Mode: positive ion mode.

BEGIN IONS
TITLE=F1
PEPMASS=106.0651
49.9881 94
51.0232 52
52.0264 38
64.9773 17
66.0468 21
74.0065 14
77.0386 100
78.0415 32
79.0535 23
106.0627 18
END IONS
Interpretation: Neutral losses: HCN to 79.0535. Small ions: 79.0535 C6H7+, 77.0386 C6H5+, 51.0232 C4H3+. Formula: undetermined. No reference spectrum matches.

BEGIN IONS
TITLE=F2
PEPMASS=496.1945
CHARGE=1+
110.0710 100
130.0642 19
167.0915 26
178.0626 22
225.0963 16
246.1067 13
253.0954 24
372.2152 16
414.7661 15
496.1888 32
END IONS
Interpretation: Small ions: 130.0642 C9H8N+, 110.0710 C5H8N3+. Formula: undetermined. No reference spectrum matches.

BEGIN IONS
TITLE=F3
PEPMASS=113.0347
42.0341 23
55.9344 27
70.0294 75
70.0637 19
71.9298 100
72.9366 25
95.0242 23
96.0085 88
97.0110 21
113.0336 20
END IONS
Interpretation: Likely formula C4H4N2O2 ([M+H]+, ion C4H5N2O2+). Much of the strong signal is not assigned to this ion.

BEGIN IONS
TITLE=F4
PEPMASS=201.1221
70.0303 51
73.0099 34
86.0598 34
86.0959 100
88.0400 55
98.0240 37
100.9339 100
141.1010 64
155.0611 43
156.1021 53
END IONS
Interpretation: Best ion formula, uncertain: C9H17N2O3+. The call may need more than this one scan.

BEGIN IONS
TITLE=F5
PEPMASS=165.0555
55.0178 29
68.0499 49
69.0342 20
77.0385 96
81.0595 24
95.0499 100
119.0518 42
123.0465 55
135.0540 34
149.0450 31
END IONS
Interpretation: Small ions: 95.0499 C6H7O+, 77.0385 C6H5+, 69.0342 C4H5O+, 55.0178 C3H3O+. Formula: undetermined. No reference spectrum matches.

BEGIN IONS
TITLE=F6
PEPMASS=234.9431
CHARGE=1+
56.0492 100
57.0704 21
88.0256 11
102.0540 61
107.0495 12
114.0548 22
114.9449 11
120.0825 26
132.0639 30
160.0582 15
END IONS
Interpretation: Formula: undetermined. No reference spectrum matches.

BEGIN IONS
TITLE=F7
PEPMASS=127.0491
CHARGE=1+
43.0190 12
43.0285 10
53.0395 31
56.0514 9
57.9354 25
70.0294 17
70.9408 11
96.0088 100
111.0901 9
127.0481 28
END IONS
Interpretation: Small ions: 70.0294 C3H4NO+. Formula: undetermined. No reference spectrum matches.

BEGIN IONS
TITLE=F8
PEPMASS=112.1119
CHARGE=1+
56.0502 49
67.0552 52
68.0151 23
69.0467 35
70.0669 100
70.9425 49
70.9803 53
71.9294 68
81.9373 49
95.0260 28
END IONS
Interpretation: Likely formula C7H13N ([M+H]+, ion C7H14N+). Much of the strong signal is not assigned to this ion.

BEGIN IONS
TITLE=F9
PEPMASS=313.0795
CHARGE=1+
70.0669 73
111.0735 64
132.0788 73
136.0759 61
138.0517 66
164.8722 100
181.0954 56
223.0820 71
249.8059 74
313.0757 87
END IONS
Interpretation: Small ions: 136.0759 C8H10NO+. Formula: undetermined. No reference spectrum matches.

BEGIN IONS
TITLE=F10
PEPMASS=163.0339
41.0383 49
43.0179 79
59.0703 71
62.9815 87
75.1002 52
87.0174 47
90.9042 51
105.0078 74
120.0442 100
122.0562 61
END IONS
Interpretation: Formula: undetermined. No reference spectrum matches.

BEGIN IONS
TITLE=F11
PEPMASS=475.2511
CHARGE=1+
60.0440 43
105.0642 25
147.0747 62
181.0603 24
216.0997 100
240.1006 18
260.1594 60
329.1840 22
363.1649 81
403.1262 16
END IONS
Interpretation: Small ions: 60.0440 C2H6NO+. Formula: undetermined. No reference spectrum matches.

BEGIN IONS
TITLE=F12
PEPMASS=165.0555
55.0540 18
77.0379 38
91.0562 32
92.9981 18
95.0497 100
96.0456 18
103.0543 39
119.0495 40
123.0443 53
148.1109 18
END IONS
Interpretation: Neutral losses: C2H2O to 123.0443, CH2O2 to 119.0495, C2H2O3 to 91.0562. Small ions: 123.0443 C7H7O2+, 103.0543 C8H7+, 95.0497 C6H7O+, 77.0379 C6H5+, 55.0540 C4H7+. Formula: undetermined. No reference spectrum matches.

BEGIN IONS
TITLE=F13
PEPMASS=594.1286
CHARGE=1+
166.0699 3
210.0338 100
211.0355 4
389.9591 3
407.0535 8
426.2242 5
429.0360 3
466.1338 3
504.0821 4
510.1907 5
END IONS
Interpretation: Formula: undetermined. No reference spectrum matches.

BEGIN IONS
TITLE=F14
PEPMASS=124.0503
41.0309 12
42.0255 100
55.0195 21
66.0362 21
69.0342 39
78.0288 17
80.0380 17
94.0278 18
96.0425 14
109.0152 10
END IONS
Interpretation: Best ion formula, uncertain: C5H6N3O+. A better scan would help confirm this. Much of the strong signal is not assigned to this ion.

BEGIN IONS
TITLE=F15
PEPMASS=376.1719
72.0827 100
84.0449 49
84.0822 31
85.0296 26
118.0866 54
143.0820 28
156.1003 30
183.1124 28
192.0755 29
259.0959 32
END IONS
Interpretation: Small ions: 118.0866 C5H12NO2+, 84.0449 C4H6NO+. Formula: undetermined. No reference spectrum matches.

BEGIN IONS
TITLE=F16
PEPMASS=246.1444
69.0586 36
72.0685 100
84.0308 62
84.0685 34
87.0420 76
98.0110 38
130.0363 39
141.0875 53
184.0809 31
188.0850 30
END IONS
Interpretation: Formula: undetermined. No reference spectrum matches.

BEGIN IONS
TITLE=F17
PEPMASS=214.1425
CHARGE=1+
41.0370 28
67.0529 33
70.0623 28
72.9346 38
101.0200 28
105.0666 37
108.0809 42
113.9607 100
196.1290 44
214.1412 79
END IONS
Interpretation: Small ions: 108.0809 C7H10N+. Formula: undetermined. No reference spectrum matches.

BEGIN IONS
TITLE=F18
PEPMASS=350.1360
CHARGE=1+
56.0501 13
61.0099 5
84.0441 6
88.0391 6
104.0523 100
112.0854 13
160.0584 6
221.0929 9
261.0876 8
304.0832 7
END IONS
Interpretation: Small ions: 88.0391 C3H6NO2+, 84.0441 C4H6NO+, 56.0501 C3H6N+. Formula: undetermined. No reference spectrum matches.

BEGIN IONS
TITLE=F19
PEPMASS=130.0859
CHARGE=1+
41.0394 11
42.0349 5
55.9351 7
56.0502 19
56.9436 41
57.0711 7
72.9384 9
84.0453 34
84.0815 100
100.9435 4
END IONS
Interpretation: Likely formula C6H11NO2 ([M+H]+, ion C6H12NO2+). Class: Carboxylic acids and derivatives. (p = 0.87).
Assigned peaks: 41.0394: C3H5+ (loss of C3H7NO2); 56.0502: C3H6N+ (loss of C3H6O2); 84.0815: C5H10N+ (loss of CH2O2)

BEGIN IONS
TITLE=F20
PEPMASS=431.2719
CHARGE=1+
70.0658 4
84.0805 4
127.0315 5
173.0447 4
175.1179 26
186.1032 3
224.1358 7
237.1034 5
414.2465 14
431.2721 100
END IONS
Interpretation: Neutral losses: NH3 to 414.2465. Small ions: 84.0805 C5H10N+, 70.0658 C4H8N+. Formula: undetermined. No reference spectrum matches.

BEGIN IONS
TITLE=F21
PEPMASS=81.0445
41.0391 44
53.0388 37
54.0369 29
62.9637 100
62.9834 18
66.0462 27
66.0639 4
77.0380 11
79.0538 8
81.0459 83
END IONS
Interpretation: Best ion formula, uncertain: C4H5N2+. Much of the strong signal is not assigned to this ion.

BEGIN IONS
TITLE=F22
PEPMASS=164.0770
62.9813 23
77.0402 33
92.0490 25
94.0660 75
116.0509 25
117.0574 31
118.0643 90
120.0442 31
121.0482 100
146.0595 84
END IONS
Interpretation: Formula: undetermined. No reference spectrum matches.

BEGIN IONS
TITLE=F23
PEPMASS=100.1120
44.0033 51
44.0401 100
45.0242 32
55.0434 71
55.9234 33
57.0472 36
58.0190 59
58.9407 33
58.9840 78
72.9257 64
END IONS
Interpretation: Best ion formula, uncertain: C6H14N+. A better scan would help confirm this. Much of the strong signal is not assigned to this ion.

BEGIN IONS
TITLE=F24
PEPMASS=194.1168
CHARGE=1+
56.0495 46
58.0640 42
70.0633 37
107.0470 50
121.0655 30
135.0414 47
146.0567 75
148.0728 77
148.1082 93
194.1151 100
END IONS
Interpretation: Small ions: 56.0495 C3H6N+. Formula: undetermined. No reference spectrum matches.

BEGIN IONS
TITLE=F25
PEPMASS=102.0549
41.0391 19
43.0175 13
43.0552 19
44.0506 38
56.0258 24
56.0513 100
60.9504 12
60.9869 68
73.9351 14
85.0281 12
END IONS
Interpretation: Ion formula C4H8NO2+; adduct and structure open.

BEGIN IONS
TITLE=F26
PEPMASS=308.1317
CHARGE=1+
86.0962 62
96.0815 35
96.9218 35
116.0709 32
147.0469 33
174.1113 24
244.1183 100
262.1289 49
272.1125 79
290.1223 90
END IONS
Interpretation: Neutral losses: H2O to 290.1223. Tentative formulas, best first: C12H22NO8+, score 0.80. The first would be C12H21NO8 as [M+H]+. If C12H22NO8+: fragment formulas: 290.1223 C12H20NO7+, 272.1125 C12H18NO6+, 262.1289 C11H20NO6+, 244.1183 C11H18NO5+, 174.1113 C8H16NO3+, 116.0709 C5H10NO2+, 96.0815 C6H10N+, 86.0962 C5H12N+. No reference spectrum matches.

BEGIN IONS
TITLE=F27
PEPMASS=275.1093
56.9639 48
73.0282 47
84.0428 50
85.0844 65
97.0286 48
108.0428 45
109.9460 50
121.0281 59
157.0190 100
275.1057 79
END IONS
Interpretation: Small ions: 97.0286 C5H5O2+, 73.0282 C3H5O2+. Formula: undetermined. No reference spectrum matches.

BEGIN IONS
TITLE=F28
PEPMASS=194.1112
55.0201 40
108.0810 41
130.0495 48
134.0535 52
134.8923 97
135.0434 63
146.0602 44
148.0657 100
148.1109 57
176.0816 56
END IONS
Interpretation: Formula: undetermined. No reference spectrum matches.

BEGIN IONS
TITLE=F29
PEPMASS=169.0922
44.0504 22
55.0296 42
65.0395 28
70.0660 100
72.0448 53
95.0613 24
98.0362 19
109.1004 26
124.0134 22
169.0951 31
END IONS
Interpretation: Small ions: 109.1004 C8H13+. Formula: undetermined. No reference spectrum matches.

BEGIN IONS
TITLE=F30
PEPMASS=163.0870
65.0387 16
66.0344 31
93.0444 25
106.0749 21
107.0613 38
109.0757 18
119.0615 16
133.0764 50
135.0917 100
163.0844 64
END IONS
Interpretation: Neutral losses: CO to 135.0917, CH2O to 133.0764. Small ions: 135.0917 C8H11N2+, 133.0764 C8H9N2+, 109.0757 C6H9N2+, 93.0444 C5H5N2+, 66.0344 C4H4N+, 65.0387 C5H5+. Formula: undetermined. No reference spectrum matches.

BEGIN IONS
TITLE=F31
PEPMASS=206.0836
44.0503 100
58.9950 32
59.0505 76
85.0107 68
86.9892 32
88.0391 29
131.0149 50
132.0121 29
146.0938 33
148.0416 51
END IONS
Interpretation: Best ion formula, uncertain: C8H16NO3S+. (p = 0.57).
Assigned peaks: 44.0503: C2H6N+; 58.9950: C2H3S+; 85.0107: C4H5S+; 86.9892: C3H3OS+; 88.0391: C3H6NO2+; 132.0121: C4H6NO2S+ (loss of C4H10O); 148.0416: C5H10NO2S+ (loss of C3H6O)

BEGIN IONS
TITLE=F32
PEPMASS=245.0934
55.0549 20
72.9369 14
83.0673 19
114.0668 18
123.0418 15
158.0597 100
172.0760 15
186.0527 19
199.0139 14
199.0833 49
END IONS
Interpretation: Small ions: 55.0549 C4H7+. Formula: undetermined. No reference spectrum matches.

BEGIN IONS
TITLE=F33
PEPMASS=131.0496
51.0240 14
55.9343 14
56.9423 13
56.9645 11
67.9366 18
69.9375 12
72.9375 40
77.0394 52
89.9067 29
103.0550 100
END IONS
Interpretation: Neutral losses: CO to 103.0550. Formula: undetermined. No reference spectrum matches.

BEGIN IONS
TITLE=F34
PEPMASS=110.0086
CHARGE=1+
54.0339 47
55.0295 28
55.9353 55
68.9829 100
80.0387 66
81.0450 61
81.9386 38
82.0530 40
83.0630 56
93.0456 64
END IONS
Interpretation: Small ions: 55.0295 C2H3N2+. Formula: undetermined. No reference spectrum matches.

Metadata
Species: Homo sapiens
MS platform: 6545 Q-TOF LC/MS
Dataset: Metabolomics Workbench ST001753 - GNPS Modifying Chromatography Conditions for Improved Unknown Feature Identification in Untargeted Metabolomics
Keywords: GNPS
